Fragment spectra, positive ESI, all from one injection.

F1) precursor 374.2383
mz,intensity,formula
87.044,100,C4H7O2+
131.070,26,C6H11O3+
219.123,11,
89.060,10,C4H9O2+
113.060,7,C6H9O2+
307.175,6,C14H27O7+
175.096,5,C8H15O4+
133.086,4,C6H13O3+
73.065,4,
73.029,3,
95.049,2,
117.091,2,
157.086,2,
201.112,2,
Which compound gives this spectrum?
Best ion formula, uncertain: C15H36NO9+. Retention 2.2 min.
Chance of each structure for C15H32O9 [M+NH4]+: COC(O)COCCOCCOCCOCCOCCOCCO 0.41 | other 0.59

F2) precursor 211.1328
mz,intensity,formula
193.084,100,
99.044,72,C5H7O2+
193.122,29,C12H17O2+
109.065,24,C7H9O+
151.112,19,C10H15O+
151.075,19,C9H11O2+
153.091,19,C9H13O2+
95.049,18,C6H7O+
211.132,17,precursor
133.101,16,C10H13+
135.081,16,C9H11O+
71.049,14,C4H7O+
123.080,14,C8H11O+
165.091,13,C10H13O2+
107.086,11,C8H11+
125.060,11,C7H9O2+
93.070,11,C7H9+
95.086,11,C7H11+
Best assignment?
Composition C12H19O3+; not identified further. Retention 2.2 min.

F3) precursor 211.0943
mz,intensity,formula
193.084,100,C9H14NaO3+
211.095,72,precursor
99.044,46,C5H7O2+
109.065,18,C7H9O+
193.122,18,
165.091,14,
151.112,14,
123.081,13,C8H11O+
95.049,12,C6H7O+
133.101,11,
151.076,11,C9H11O2+
93.070,10,C7H9+
135.081,10,C9H11O+
153.091,9,C9H13O2+
71.050,9,C4H7O+
95.086,8,C7H11+
147.081,8,
175.112,7,
Annotation?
Likely formula C9H16O4 ([M+Na]+, ion C9H16NaO4+). Retention 2.2 min.
Chance of each structure for C9H16O4 [M+Na]+: Azelaic acid, O=C(O)CCCCCCCC(=O)O 0.30 | Eucommiol, OCCC1C(CO)=C(CO)CC1O 0.05 | other 0.65

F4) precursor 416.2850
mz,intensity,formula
89.060,100,C4H9O2+
133.086,84,C6H13O3+
371.228,46,C16H35O9+
177.112,30,C8H17O4+
416.286,10,precursor
283.175,5,C12H27O7+
327.202,5,C14H31O8+
221.139,4,C10H21O5+
87.044,4,
239.149,2,
131.070,2,
107.070,2,
Identity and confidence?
Likely formula C18H38O9 ([M+NH4]+, ion C18H42NO9+). Class: Organooxygen compounds. Retention 2.3 min.
Chance of each structure for C18H38O9 [M+NH4]+: 3,6,9,12,15,18,21,24-octaoxahexacosan-1-ol, CCOCCOCCOCCOCCOCCOCCOCCOCCO 0.41 | other 0.59

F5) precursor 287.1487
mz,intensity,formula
167.070,100,C9H11O3+
163.075,54,
195.102,41,C11H15O3+
213.112,36,C11H17O4+
107.049,34,C7H7O+
135.081,17,C9H11O+
211.097,7,C11H15O4+
193.086,5,C11H13O3+
103.054,3,
105.070,3,
180.078,2,
131.049,2,
What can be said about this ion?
[M+H]+ of C14H22O6; best candidate, uncertain: COc1cc(CCCO)cc(OC)c1OC(CO)CO. Class: Benzene and substituted derivatives. Retention 2.3 min.
Chance of each structure for C14H22O6 [M+H]+: COc1cc(CCCO)cc(OC)c1OC(CO)CO 0.68 | other 0.32

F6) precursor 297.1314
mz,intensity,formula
297.131,100,precursor
103.075,12,C5H11O2+
79.055,12,C6H7+
279.121,12,C13H20NaO5+
59.050,11,C3H7O+
89.060,11,C4H9O2+
265.106,9,
99.044,7,C5H7O2+
223.095,6,
123.042,6,C5H8NaO2+
181.085,6,C10H13O3+
109.065,5,C7H9O+
232.929,5,
97.065,4,C6H9O+
279.155,4,
71.050,4,C4H7O+
125.060,4,C7H9O2+
125.096,4,C8H13O+
Best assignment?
Best ion formula, uncertain: C13H22NaO6+. A better scan would help confirm this. Retention 2.3 min.

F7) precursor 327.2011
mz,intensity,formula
89.060,100,C4H9O2+ from *CCOCCO
133.086,64,C6H13O3+ from *CCOCCOCCO
309.167,41,
309.132,13,
283.069,11,
177.112,9,C8H17O4+ from *CCOCCOCCOCCO
281.070,9,
131.825,8,
125.096,8,C8H13O+
251.070,8,
295.099,8,
197.119,7,
109.065,7,C7H9O+
278.824,7,
175.899,7,
95.086,6,C7H11+
125.060,6,C7H9O2+
131.071,6,C6H11O3+
Identity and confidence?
[M+H]+ of C14H30O8, probably heptaethylene glycol, OCCOCCOCCOCCOCCOCCOCCO. Retention 2.3 min.
Chance of each structure for C14H30O8 [M+H]+: heptaethylene glycol, OCCOCCOCCOCCOCCOCCOCCO 0.84 | other 0.16

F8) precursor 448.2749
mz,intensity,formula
87.044,100,C4H7O2+
89.060,22,C4H9O2+
131.070,14,C6H11O3+
113.060,13,C6H9O2+
133.086,11,C6H13O3+
175.097,5,C8H15O4+
219.123,5,C10H19O5+
73.029,4,C3H5O2+
95.049,4,
395.228,4,
177.112,3,
73.065,3,
157.086,3,
117.091,3,
69.034,2,
59.050,2,
201.112,2,
Annotation?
Best ion formula, uncertain: C18H42NO11+. Retention 2.4 min.

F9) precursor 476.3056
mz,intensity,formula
87.044,100,C4H7O2+
89.060,28,C4H9O2+ from *CCOCCO
131.070,19,C6H11O3+
133.086,16,C6H13O3+ from *CCOCCOCCO
113.060,15,C6H9O2+
395.226,8,
219.122,8,C10H19O5+
175.096,7,C8H15O4+
73.065,6,C4H9O+
476.304,6,precursor
177.112,6,C8H17O4+ from *CCOCCOCCOCCO
201.112,5,C10H17O4+
117.091,5,C6H13O2+
73.029,5,C3H5O2+
95.049,4,C6H7O+
157.086,3,
250.080,3,
59.050,3,
Identity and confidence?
[M+NH4]+ of C20H42O11, probably decaethylene glycol, OCCOCCOCCOCCOCCOCCOCCOCCOCCOCCO. Class: Organooxygen compounds. Retention 2.4 min.
Chance of each structure for C20H42O11 [M+NH4]+: decaethylene glycol, OCCOCCOCCOCCOCCOCCOCCOCCOCCOCCO 0.73 | COC(COCCOCCOCCOCCOCCOCCOCCOCCO)OC 0.03 | other 0.24

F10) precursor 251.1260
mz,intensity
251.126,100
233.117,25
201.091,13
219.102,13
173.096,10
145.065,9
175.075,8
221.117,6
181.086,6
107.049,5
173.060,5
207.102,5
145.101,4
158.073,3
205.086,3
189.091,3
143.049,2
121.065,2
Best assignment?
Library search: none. No confident formula. Low-mass fragments fit 145.101 C11H13+, 121.065 C8H9O+, 107.049 C7H7O+. Retention 2.4 min.

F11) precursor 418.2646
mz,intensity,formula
87.044,100,C4H7O2+
89.060,16,C4H9O2+
131.070,14,C6H11O3+
113.060,11,C6H9O2+
175.097,11,C8H15O4+
133.086,10,C6H13O3+
351.201,5,C16H31O8+
73.029,5,C3H5O2+
157.086,4,C8H13O3+
95.049,3,
177.112,3,
219.123,3,
59.050,3,
73.065,3,
69.034,3,
117.092,2,
What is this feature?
Tentatively COC(O)COCCOCCOCCOCCOCCOCCOCCO or a related isomer (C17H36O10, [M+NH4]+). Retention 2.4 min.
Chance of each structure for C17H36O10 [M+NH4]+: COC(O)COCCOCCOCCOCCOCCOCCOCCO 0.17 | other 0.83

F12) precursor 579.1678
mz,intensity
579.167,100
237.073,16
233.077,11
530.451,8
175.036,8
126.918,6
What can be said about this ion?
Composition C25H32NaO14+; not identified further. A better scan would help confirm this. Retention 2.4 min.

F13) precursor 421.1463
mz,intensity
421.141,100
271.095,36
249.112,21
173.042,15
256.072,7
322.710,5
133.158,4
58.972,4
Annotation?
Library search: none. No confident formula. Retention 2.4 min.

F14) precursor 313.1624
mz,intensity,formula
313.162,100,precursor
151.039,19,C8H7O3+
295.152,16,C14H24NaO5+
209.118,11,C12H17O3+
277.123,7,
237.091,6,
211.076,5,
125.060,5,C7H9O2+
99.044,5,C5H7O2+
127.112,5,C8H15O+
151.076,5,C9H11O2+
285.105,4,
259.112,4,
225.091,4,
181.123,4,C11H17O2+
71.050,4,C4H7O+
295.120,4,
123.043,4,
What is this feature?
Best ion formula, uncertain: C14H26NaO6+. Retention 2.4 min.

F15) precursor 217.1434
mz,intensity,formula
97.101,100,C7H13+
79.054,83,C6H7+
217.144,82,precursor
55.055,59,C4H7+
97.065,52,C6H9O+
125.096,52,C8H13O+
107.086,39,C8H11+
83.086,33,C6H11+
69.070,31,C5H9+
57.034,28,C3H5O+
67.055,28,C5H7+
157.101,25,
159.081,24,
81.070,22,C6H9+
199.112,21,
175.112,20,
171.117,16,
143.085,12,
Identity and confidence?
Tentatively the lipid MG 8:0;O (C11H22O5, [M+H-H2O]+). Retention 2.4 min.

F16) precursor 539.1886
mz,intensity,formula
539.188,100,precursor
175.037,49,C8H8NaO3+
181.049,12,C9H9O4+
427.063,6,C19H16NaO10+
513.418,5,
476.096,5,
505.975,5,
361.163,5,C18H26NaO6+
Best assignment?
Best ion formula, uncertain: C27H32NaO10+. Retention 2.4 min.

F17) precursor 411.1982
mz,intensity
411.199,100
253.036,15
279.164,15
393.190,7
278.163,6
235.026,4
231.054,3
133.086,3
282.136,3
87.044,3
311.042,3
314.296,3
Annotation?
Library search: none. No confident formula. Low-mass fragments fit 133.086 C6H13O3+, 87.044 C4H7O2+. Often a marker: 133.086 (polyethylene glycol unit); isomers are possible. Retention 2.5 min.

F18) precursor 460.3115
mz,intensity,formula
89.060,100,C4H9O2+
133.086,83,C6H13O3+
103.039,63,C4H7O3+
415.254,28,C18H39O10+
177.112,27,C8H17O4+
87.044,13,C4H7O2+
460.314,9,precursor
287.081,9,
229.075,9,
305.091,9,
147.065,7,C6H11O4+
221.138,5,C10H21O5+
103.075,5,C5H11O2+
231.055,5,
131.070,5,C6H11O3+
59.050,4,C3H7O+
247.087,4,
235.118,3,
Best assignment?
[M+NH4]+ of C20H42O10; best candidate, uncertain: PEG-10EO, CCOCCOCCOCCOCCOCCOCCOCCOCCOCCO. Class: Organooxygen compounds. Retention 2.5 min.
Chance of each structure for C20H42O10 [M+NH4]+: PEG-10EO, CCOCCOCCOCCOCCOCCOCCOCCOCCOCCO 0.52 | other 0.48

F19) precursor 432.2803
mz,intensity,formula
89.060,100,C4H9O2+ from *CCOCCO
133.086,64,C6H13O3+ from *CCOCCOCCO
177.112,19,C8H17O4+ from *CCOCCOCCOCCO
415.254,15,C18H39O10+
87.044,5,C4H7O2+
221.139,3,
131.070,2,
Best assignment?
[M+NH4]+ of C18H38O10, probably Nonaethylene glycol, OCCOCCOCCOCCOCCOCCOCCOCCOCCO. Class: Organooxygen compounds. Retention 2.5 min.
Chance of each structure for C18H38O10 [M+NH4]+: Nonaethylene glycol, OCCOCCOCCOCCOCCOCCOCCOCCOCCO 0.88 | other 0.12

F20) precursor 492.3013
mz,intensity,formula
87.044,100,C4H7O2+
89.060,27,C4H9O2+
113.060,16,C6H9O2+
133.086,16,C6H13O3+
131.070,14,C6H11O3+
175.097,5,C8H15O4+
73.029,5,C3H5O2+
177.112,4,
95.049,4,
117.091,4,
73.065,4,
157.086,4,
219.123,3,
59.050,3,
439.255,3,
201.112,2,
69.034,2,
What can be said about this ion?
Tentatively OCCOCCOCCOCCOCCOOCCOCCOCCOCCOCCO or a related isomer (C20H42O12, [M+NH4]+). Retention 2.5 min.
Chance of each structure for C20H42O12 [M+NH4]+: OCCOCCOCCOCCOCCOOCCOCCOCCOCCOCCO 0.20 | other 0.80

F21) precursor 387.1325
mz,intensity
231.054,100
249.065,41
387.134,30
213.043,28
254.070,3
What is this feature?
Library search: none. Formula candidates: C15H23N4O6S+ (100% of fragment height). Retention 2.5 min.

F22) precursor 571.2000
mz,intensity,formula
571.200,100,precursor
181.050,21,C9H9O4+
357.118,11,C16H21O9+
213.074,10,C8H14NaO5+
385.206,4,C16H33O10+
283.114,3,
56.949,3,
Which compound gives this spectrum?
Likely formula C24H36O14 ([M+Na]+, ion C24H36NaO14+). Retention 2.5 min.

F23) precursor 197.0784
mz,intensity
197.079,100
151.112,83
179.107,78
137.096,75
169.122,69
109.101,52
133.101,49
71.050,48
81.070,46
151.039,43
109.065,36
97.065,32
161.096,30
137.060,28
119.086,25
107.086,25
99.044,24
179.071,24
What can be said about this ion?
Best ion formula, uncertain: C8H14NaO4+. Retention 2.5 min.

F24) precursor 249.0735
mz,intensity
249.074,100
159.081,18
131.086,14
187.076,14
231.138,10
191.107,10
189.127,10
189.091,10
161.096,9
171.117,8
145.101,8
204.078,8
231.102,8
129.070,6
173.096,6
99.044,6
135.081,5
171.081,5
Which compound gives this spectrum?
Best ion formula, uncertain: C11H14NaO5+. Another ion of the same compound would help confirm this. Retention 2.5 min.

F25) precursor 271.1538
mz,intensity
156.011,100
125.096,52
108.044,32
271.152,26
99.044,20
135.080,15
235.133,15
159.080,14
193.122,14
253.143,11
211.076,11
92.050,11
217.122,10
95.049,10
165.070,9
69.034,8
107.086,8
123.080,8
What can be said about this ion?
Best ion formula, uncertain: C14H23O5+. Retention 2.5 min.

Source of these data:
Mass spectrometer: Q Exactive
Run type: blank
Study: Bacteriophage
